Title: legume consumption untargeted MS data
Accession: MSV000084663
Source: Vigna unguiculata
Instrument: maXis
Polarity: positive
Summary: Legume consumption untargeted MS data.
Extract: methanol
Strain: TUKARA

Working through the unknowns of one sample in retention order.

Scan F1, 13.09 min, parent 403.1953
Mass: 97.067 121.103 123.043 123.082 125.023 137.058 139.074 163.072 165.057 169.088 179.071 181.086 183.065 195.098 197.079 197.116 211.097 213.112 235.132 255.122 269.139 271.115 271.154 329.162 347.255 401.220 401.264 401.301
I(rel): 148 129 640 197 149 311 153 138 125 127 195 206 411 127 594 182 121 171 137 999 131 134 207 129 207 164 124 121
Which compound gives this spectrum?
Mass differences fit C5H8O4 to 271.154. Tentative composition C17H32NaO9+. This scan alone may not settle the call. Estimated probability 0.67.

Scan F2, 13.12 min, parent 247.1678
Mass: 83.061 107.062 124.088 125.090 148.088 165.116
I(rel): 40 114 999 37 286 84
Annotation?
Tentative composition C12H19N6+. Estimated probability 0.74.

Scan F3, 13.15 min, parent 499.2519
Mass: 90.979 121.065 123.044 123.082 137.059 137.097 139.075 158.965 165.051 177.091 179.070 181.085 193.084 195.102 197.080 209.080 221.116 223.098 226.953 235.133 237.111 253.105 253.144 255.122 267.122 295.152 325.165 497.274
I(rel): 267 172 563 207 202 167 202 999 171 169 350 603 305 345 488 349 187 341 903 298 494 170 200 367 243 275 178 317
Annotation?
Tentative composition C23H40NaO10+. Estimated probability 0.75.
